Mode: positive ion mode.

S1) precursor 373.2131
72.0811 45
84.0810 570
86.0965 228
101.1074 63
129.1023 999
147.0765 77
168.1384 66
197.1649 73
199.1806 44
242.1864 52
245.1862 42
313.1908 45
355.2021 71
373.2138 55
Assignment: Tentative formulas, best first: C21H29N2O4+ (score 0.87, explains 90%). The first would be C21H28N2O4 as [M+H]+. Assuming C21H29N2O4+: peaks explained: 355.2021 C21H27N2O3+, 313.1908 C19H25N2O2+, 199.1806 C11H23N2O+, 197.1649 C11H21N2O+, 168.1384 C10H18NO+, 147.0765 C5H11N2O3+, 129.1023 C6H13N2O+, 101.1074 C5H13N2+, 86.0965 C5H12N+, 84.0810 C5H10N+, 72.0811 C4H10N+. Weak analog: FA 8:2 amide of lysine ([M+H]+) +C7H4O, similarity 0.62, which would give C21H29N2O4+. Eluted at 130 s.

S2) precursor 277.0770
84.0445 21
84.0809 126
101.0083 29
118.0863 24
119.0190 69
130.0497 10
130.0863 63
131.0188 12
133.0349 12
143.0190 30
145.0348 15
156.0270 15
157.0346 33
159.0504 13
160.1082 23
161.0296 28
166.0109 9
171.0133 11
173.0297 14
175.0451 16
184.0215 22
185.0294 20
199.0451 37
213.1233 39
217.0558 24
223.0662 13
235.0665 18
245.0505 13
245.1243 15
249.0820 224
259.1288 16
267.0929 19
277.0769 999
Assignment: Precursor loses CO to 249.0820, C2H4O2 to 217.0558. Fragments with one fitting formula: 84.0809 C5H10N+, 84.0445 C4H6NO+. Often a marker: 84.0809 (lysine or pipecolate immonium); isomers are possible. Eluted at 20 s.

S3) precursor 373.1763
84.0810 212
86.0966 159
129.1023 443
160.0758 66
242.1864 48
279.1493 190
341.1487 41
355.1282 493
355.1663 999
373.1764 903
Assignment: Ion C20H25N2O5+, likely [M+H]+ of C20H24N2O5; structure open. Estimated probability 0.83. Eluted at 144 s.
Peak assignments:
373.1764 C20H25N2O5+ (precursor)
355.1663 C20H23N2O4+
341.1487 C19H21N2O4+
279.1493 C18H19N2O+
160.0758 C10H10NO+
129.1023 C6H13N2O+
86.0966 C5H12N+
84.0810 C5H10N+

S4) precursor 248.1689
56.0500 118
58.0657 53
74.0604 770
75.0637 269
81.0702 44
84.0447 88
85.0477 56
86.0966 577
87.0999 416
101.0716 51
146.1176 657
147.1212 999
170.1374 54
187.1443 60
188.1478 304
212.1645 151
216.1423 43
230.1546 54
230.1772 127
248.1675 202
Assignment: Precursor loses C2H4O2 to 188.1478. Fragments with one fitting formula: 146.1176 C7H16NO2+, 86.0966 C5H12N+, 74.0604 C3H8NO+, 56.0500 C3H6N+. Often a marker: 86.0966 (leucine or isoleucine immonium); isomers are possible. Eluted at 133 s.

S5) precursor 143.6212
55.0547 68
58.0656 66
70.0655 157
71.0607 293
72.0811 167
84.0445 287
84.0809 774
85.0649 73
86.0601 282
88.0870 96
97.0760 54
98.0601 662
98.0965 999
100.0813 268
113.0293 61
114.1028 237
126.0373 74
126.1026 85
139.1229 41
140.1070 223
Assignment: No annotation. Eluted at 27 s.

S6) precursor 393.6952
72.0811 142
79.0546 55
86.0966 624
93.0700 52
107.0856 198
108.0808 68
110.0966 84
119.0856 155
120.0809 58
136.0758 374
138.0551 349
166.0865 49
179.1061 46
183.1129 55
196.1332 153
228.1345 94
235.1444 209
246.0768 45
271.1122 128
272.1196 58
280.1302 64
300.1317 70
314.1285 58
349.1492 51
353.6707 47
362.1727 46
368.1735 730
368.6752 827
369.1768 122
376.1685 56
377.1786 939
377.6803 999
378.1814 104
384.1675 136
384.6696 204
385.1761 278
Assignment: Fragments with one fitting formula: 138.0551 C7H8NO2+, 136.0758 C8H10NO+, 120.0809 C8H10N+, 119.0856 C9H11+, 110.0966 C7H12N+, 108.0808 C7H10N+, 107.0856 C8H11+, 93.0700 C7H9+, 86.0966 C5H12N+, 79.0546 C6H7+, 72.0811 C4H10N+. Often a marker: 136.0758 (tyrosine immonium), 86.0966 (leucine or isoleucine immonium); isomers are possible. Eluted at 167 s.

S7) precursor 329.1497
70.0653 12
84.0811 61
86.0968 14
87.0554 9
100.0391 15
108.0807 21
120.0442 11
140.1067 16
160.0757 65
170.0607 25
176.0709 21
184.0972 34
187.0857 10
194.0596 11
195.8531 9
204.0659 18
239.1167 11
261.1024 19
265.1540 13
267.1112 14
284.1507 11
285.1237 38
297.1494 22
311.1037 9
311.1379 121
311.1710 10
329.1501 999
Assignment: The ion is C18H21N2O4+. Estimated probability 0.99. Eluted at 59 s.
Peak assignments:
329.1501 C18H21N2O4+ (precursor)
285.1237 C16H17N2O3+
261.1024 C17H13N2O+
204.0659 C11H10NO3+
194.0596 C13H8NO+
184.0972 C9H14NO3+
176.0709 C10H10NO2+
170.0607 C11H8NO+
160.0757 C10H10NO+
140.1067 C8H14NO+
120.0442 C7H6NO+
108.0807 C7H10N+
100.0391 C4H6NO2+
87.0554 C3H7N2O+
86.0968 C5H12N+
84.0811 C5H10N+
70.0653 C4H8N+

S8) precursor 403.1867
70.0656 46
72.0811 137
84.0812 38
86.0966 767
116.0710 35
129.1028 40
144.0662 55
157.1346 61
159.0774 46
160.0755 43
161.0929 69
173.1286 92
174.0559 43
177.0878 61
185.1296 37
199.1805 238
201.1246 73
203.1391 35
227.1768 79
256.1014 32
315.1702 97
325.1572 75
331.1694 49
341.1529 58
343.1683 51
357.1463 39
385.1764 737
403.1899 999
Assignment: Precursor loses H2O to 385.1764. Fragments with one fitting formula: 173.1286 C8H17N2O2+, 129.1028 C6H13N2O+, 86.0966 C5H12N+, 72.0811 C4H10N+, 70.0656 C4H8N+. Eluted at 89 s.

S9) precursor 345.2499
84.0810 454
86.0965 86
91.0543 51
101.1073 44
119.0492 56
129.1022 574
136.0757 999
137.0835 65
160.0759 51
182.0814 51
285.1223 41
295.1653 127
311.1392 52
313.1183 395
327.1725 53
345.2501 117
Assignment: Fragments with one fitting formula: 136.0757 C8H10NO+, 129.1022 C6H13N2O+, 91.0543 C7H7+, 86.0965 C5H12N+, 84.0810 C5H10N+. Often a marker: 136.0757 (tyrosine immonium), 84.0810 (lysine or pipecolate immonium); isomers are possible. Tentative formulas, best first: C16H33N4O4+ (score 0.39, explains 70%). Eluted at 55 s.

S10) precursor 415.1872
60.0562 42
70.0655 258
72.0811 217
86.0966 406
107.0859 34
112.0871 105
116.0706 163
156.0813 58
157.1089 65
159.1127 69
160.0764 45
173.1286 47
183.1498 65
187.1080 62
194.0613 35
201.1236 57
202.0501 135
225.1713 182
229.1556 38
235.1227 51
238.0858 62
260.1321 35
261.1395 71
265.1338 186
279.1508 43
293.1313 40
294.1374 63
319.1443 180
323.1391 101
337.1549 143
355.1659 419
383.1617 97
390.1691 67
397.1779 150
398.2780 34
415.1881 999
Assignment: Ion formula probably C22H27N2O6+. Estimated probability 0.55. Eluted at 162 s.
Peak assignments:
415.1881 C22H27N2O6+ (precursor)
383.1617 C21H23N2O5+
355.1659 C20H23N2O4+
337.1549 C20H21N2O3+
323.1391 C19H19N2O3+
319.1443 C20H19N2O2+
294.1374 C18H18N2O2+•
265.1338 C17H17N2O+
261.1395 C18H17N2+
238.0858 C15H12NO2+
235.1227 C16H15N2+
229.1556 C11H21N2O3+
202.0501 C11H8NO3+
201.1236 C9H17N2O3+
187.1080 C8H15N2O3+
183.1498 C10H19N2O+
173.1286 C8H17N2O2+
160.0764 C10H10NO+
159.1127 C7H15N2O2+
156.0813 C11H10N+
116.0706 C5H10NO2+
107.0859 C8H11+
86.0966 C5H12N+
72.0811 C4H10N+
70.0655 C4H8N+

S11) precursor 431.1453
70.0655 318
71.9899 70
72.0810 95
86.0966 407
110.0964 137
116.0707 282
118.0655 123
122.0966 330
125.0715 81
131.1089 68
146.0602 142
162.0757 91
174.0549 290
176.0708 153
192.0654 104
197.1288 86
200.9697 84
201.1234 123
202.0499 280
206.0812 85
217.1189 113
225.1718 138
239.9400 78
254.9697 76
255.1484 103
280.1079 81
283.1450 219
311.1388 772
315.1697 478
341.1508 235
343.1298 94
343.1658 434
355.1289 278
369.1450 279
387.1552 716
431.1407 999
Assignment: Precursor loses CO2 to 387.1552. Tentative formulas, best first: C21H23N2O8+ (score 0.81, explains 100%). The first would be C21H22N2O8 as [M+H]+. Assuming C21H23N2O8+: fragments: 387.1552 C20H23N2O6+, 369.1450 C20H21N2O5+, 355.1289 C19H19N2O5+, 343.1658 C19H23N2O4+, 343.1298 C18H19N2O5+, 341.1508 C19H21N2O4+, 315.1697 C18H23N2O3+, 311.1388 C18H19N2O3+, 283.1450 C17H19N2O2+, 255.1484 C16H19N2O+, 217.1189 C9H17N2O4+, 206.0812 C11H12NO3+, 202.0499 C11H8NO3+, 201.1234 C9H17N2O3+, 197.1288 C10H17N2O2+, 192.0654 C10H10NO3+, 176.0708 C10H10NO2+, 174.0549 C10H8NO2+, 162.0757 C6H12NO4+, 146.0602 C9H8NO+, 125.0715 C6H9N2O+, 122.0966 C8H12N+, 118.0655 C8H8N+, 116.0707 C5H10NO2+, 110.0964 C7H12N+, 86.0966 C5H12N+, 72.0810 C4H10N+, 70.0655 C4H8N+. Eluted at 80 s.

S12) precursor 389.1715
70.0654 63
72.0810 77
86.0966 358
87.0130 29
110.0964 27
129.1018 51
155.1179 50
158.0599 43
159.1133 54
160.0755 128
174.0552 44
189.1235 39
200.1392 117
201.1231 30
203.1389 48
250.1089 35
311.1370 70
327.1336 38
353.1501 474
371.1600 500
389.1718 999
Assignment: Ion formula probably C20H25N2O6+. Estimated probability 0.58. Eluted at 99 s.
Peak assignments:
389.1718 C20H25N2O6+ (precursor)
371.1600 C20H23N2O5+
353.1501 C20H21N2O4+
327.1336 C18H19N2O4+
311.1370 C15H21NO6+•
203.1389 C9H19N2O3+
201.1231 C9H17N2O3+
189.1235 C8H17N2O3+
174.0552 C10H8NO2+
160.0755 C10H10NO+
159.1133 C7H15N2O2+
158.0599 C10H8NO+
155.1179 C8H15N2O+
129.1018 C6H13N2O+
110.0964 C7H12N+
86.0966 C5H12N+
72.0810 C4H10N+
70.0654 C4H8N+

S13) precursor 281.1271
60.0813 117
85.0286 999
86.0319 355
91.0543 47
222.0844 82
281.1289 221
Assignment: Ion formula probably C17H17N2O2+. Estimated probability 0.60. Eluted at 131 s.
Peak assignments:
281.1289 C17H17N2O2+ (precursor)
91.0543 C7H7+
85.0286 C4H5O2+
60.0813 C3H10N+

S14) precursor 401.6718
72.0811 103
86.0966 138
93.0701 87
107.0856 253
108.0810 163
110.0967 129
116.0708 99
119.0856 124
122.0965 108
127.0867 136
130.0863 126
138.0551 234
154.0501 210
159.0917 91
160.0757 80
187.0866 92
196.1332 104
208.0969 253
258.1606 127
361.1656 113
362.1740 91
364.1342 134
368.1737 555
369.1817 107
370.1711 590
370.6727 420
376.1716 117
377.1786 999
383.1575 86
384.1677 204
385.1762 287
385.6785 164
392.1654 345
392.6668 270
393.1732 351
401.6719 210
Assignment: Fragments with one fitting formula: 159.0917 C10H11N2+, 154.0501 C7H8NO3+, 138.0551 C7H8NO2+, 130.0863 C6H12NO2+, 127.0867 C6H11N2O+, 122.0965 C8H12N+, 119.0856 C9H11+, 116.0708 C5H10NO2+, 110.0967 C7H12N+, 108.0810 C7H10N+, 107.0856 C8H11+, 93.0701 C7H9+, 86.0966 C5H12N+, 72.0811 C4H10N+. Eluted at 169 s.

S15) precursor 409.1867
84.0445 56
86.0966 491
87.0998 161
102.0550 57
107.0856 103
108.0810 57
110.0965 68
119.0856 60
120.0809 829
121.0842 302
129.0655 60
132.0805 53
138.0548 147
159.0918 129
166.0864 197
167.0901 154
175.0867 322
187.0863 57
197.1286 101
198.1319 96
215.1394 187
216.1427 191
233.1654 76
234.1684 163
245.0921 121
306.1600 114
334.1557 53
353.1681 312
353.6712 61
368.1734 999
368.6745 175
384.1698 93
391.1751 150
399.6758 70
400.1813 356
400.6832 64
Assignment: Precursor loses H2O to 391.1751. Fragments with one fitting formula: 166.0864 C9H12NO2+, 159.0918 C10H11N2+, 138.0548 C7H8NO2+, 132.0805 C9H10N+, 129.0655 C5H9N2O2+, 120.0809 C8H10N+, 119.0856 C9H11+, 110.0965 C7H12N+, 108.0810 C7H10N+, 107.0856 C8H11+, 102.0550 C4H8NO2+, 86.0966 C5H12N+, 84.0445 C4H6NO+. Often a marker: 120.0809 (phenylalanine immonium), 86.0966 (leucine or isoleucine immonium); isomers are possible. Tentative formulas, best first: C22H25N4O4+ (score 0.14, explains 72%). Eluted at 172 s.

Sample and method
Source given for the study: environmental samples
Acquired on: Q Exactive
Study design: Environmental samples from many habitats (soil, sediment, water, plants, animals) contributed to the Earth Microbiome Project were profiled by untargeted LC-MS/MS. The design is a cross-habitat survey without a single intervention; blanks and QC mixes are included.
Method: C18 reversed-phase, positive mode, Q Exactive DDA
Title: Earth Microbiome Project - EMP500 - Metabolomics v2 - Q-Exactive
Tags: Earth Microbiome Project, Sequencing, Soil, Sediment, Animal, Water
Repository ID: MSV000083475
